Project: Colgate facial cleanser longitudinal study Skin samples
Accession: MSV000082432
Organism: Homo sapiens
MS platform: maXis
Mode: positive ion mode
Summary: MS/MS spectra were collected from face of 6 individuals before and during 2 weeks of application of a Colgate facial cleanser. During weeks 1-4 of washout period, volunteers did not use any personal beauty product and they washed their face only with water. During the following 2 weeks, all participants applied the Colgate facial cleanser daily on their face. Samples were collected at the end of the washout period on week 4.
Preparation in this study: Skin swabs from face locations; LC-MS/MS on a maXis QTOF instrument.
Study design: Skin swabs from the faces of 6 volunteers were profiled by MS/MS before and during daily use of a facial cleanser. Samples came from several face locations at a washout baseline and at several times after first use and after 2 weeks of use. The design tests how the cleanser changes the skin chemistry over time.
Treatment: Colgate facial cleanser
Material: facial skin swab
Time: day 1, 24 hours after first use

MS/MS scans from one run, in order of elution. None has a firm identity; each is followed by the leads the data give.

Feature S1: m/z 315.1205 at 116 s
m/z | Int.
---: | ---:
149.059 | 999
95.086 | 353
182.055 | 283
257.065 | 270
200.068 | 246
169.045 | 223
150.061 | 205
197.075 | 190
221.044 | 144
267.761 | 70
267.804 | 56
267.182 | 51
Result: C18H19O5+; most likely C18H18O5 as [M+H]+. No structure assigned. A better scan would help confirm this. (p = 0.72).
Annotated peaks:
221.044 = C11H9O5+
149.059 = C9H9O2+
95.086 = C7H11+

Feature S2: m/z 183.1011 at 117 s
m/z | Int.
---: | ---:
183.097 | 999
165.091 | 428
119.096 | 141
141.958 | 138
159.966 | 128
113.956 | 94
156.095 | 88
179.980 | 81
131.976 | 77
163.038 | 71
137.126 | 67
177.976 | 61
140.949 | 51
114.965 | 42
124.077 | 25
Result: Precursor loses H2O to 165.091. Small ions: 124.077 C7H10NO+. No confident formula. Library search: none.

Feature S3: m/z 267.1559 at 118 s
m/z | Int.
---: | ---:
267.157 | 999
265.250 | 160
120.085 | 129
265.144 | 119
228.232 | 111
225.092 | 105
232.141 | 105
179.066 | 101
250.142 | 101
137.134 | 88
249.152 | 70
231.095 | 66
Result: Ion formula probably C13H24NaO4+. A better scan would help confirm this.

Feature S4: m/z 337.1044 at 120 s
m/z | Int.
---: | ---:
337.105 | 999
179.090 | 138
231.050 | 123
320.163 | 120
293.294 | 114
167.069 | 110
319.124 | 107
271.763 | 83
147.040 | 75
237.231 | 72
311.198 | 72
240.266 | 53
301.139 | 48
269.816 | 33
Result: Ion formula probably C18H18NaO5+. Another ion of the same compound would help confirm this.

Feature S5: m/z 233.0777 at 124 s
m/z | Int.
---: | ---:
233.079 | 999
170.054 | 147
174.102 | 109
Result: Ion formula probably C11H14NaO4+. A better scan would help confirm this. (p = 0.86)

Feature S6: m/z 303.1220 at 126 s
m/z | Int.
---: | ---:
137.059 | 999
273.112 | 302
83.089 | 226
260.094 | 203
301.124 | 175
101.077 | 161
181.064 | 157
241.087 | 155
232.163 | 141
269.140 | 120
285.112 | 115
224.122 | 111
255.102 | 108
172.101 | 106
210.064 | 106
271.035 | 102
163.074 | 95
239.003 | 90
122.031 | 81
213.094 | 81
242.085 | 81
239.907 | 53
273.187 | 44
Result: C17H19O5+; most likely C17H18O5 as [M+H]+. No structure assigned. (p = 0.70).
Structure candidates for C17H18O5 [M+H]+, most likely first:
COc1ccc(CC(O)Cc2ccc3c(c2)OCO3)c(O)c1 (5%)
COc1ccc(CCC(=O)c2c(O)cc(C)cc2O)cc1O (5%)
not listed (90%)
Annotated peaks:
285.112 = C17H17O4+
273.112 = C16H17O4+
255.102 = C16H15O3+
241.087 = C15H13O3+
181.064 = C13H9O+
137.059 = C8H9O2+

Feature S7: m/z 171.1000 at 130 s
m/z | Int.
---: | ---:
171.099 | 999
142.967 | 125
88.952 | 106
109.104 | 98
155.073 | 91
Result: Ion formula probably C7H16NaO3+. A better scan would help confirm this.

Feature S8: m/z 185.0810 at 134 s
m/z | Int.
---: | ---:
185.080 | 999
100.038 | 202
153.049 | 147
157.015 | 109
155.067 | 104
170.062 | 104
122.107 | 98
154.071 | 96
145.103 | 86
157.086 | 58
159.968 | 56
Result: Composition C9H13O4+; not identified further. A better scan would help confirm this.
